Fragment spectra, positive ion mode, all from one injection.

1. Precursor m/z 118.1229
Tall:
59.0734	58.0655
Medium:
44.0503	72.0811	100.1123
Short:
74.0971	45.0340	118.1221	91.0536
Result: Losses from the precursor: H2O to 100.1123, C2H6O to 72.0811. Likely N,N-Diethylethanolamine, CCN(CC)CCO (C6H15NO, [M+H]+). Likely class: Organonitrogen compounds. Observed at 1151 s.
Chance of each structure for C6H15NO [M+H]+: 0.80 N,N-Diethylethanolamine, CCN(CC)CCO; 0.20 not listed

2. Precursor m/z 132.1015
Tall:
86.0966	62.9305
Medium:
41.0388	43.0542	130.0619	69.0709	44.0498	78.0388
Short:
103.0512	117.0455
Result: Losses from the precursor: CH2O2 to 86.0966, C3H9NO2 to 41.0388. Tentatively Leucine, CC(C)CC(N)C(=O)O or a related isomer (C6H13NO2, [M+H]+). Likely class: Carboxylic acids and derivatives. Observed at 1131 s.
Chance of each structure for C6H13NO2 [M+H]+: 0.60 Leucine, CC(C)CC(N)C(=O)O; 0.13 Isoleucine, CCC(C)C(N)C(=O)O; 0.27 not listed

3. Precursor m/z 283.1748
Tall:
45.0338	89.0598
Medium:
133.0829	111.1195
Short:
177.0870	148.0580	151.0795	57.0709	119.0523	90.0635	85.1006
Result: Tentatively Hexaethylene glycol, OCCOCCOCCOCCOCCOCCO (C12H26O7, [M+H]+). Likely class: Organooxygen compounds. A better scan would help confirm this. Observed at 1133 s.
Chance of each structure for C12H26O7 [M+H]+: 0.67 Hexaethylene glycol, OCCOCCOCCOCCOCCOCCO; 0.33 not listed

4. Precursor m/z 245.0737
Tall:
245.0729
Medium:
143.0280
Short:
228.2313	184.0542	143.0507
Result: Best ion formula, uncertain: C7H14N2NaO6+. A better scan would help confirm this. Observed at 1137 s.

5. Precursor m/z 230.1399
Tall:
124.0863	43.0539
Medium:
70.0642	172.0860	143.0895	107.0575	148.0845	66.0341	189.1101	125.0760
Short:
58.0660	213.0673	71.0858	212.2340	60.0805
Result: Small ions: 124.0863 C6H10N3+, 70.0642 C4H8N+, 43.0539 C3H7+. Often a marker: 70.0642 (proline immonium); isomers are possible. Ranked ion formulas (unconfirmed): C12H16N5+ 0.34. Observed at 1131 s.

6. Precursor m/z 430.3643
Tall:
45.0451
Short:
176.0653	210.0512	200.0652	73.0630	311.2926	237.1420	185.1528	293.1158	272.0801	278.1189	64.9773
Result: Ranked ion formulas (unconfirmed): C23H48N3O4+ 0.56. Top candidate: [M+H]+ of C23H47N3O4. Observed at 1166 s.

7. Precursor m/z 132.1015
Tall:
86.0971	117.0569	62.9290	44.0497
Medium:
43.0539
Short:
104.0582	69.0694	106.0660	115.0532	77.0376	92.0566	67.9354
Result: Losses from the precursor: CH2O2 to 86.0971. [M+H]+ of C6H13NO2; probably Leucine, CC(C)CC(N)C(=O)O or a near isomer. Likely class: Carboxylic acids and derivatives. Observed at 1163 s.
Chance of each structure for C6H13NO2 [M+H]+: 0.76 Leucine, CC(C)CC(N)C(=O)O; 0.24 not listed

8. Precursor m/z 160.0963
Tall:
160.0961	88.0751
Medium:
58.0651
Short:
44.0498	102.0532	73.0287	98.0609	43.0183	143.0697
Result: Likely Betonicine, C[N+]1(C)CC(O)CC1C(=O)[O-] (C7H13NO3, [M+H]+). Observed at 1157 s.
Chance of each structure: 0.85 Betonicine, C[N+]1(C)CC(O)CC1C(=O)[O-] as [M+H]+; 0.05 4-methyl-1,4-oxazepane-6-carboxylic acid, CN1CCOCC(C(=O)O)C1 as [M+H]+; 0.04 4-hydroxy-1,1-dimethyl-3-pyrrolidin-1-iumcarboxylic acid, C[N+]1(C)CC(O)C(C(=O)O)C1 as [M]+; 0.06 not listed

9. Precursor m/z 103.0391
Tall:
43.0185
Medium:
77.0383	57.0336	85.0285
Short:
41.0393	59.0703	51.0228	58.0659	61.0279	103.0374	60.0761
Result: Losses from the precursor: H2O to 85.0285, CH2O2 to 57.0336, C2H4O2 to 43.0185. Tentatively Acetoacetic acid, CC(=O)CC(=O)O (C4H6O3, [M+H]+). Observed at 1148 s.
Chance of each structure for C4H6O3 [M+H]+: 0.60 Acetoacetic acid, CC(=O)CC(=O)O; 0.40 not listed

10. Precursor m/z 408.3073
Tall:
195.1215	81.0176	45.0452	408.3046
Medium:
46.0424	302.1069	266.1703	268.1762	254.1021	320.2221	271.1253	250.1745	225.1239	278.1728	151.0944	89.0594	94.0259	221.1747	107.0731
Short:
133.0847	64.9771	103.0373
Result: Small ions: 89.0594 C4H9O2+. Often a marker: 89.0594 (polyethylene glycol unit); isomers are possible. Observed at 1147 s.

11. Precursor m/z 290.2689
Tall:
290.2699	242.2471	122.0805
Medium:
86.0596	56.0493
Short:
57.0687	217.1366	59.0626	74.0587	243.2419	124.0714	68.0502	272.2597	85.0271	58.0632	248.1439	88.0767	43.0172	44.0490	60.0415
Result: Tentatively N,N-bis(2-hydroxyethyl)dodecan-1-amine oxide, CCCCCCCCCCCC[N+]([O-])(CCO)CCO or a related isomer (C16H35NO3, [M+H]+). Likely class: Organonitrogen compounds. A better scan would help confirm this. Observed at 1168 s.
Chance of each structure for C16H35NO3 [M+H]+: 0.50 N,N-bis(2-hydroxyethyl)dodecan-1-amine oxide, CCCCCCCCCCCC[N+]([O-])(CCO)CCO; 0.50 not listed

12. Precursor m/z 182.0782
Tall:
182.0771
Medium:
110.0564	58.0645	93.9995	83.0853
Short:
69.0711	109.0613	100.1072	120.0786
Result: Best ion formula, uncertain: C7H13NNaO3+. A better scan would help confirm this. Observed at 1164 s.

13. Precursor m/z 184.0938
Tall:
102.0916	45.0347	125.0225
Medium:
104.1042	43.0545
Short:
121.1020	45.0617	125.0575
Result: Ion formula C7H15NNaO3+; adduct and structure open. Another ion of the same compound would help confirm this. Observed at 1146 s.

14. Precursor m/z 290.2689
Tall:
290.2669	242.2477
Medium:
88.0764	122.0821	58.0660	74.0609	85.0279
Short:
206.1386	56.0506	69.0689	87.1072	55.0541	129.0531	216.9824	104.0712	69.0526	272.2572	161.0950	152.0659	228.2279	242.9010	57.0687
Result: Best ion formula, uncertain: C16H36NO3+. Observed at 1132 s.
Chance of each structure for C16H32O3 [M+NH4]+: 0.10 16-hydroxypalmitic acid, O=C(O)CCCCCCCCCCCCCCCO; 0.90 not listed

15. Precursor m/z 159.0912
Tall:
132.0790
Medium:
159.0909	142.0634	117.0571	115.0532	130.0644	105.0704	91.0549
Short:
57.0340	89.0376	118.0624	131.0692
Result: Losses from the precursor: NH3 to 142.0634, HCN to 132.0790. Ion formula C10H11N2+; adduct and structure open. A better scan would help confirm this. Observed at 1160 s.

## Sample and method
Organism: Homo sapiens
MS platform: 6545 Q-TOF LC/MS
Dose: 8 uL injection
Data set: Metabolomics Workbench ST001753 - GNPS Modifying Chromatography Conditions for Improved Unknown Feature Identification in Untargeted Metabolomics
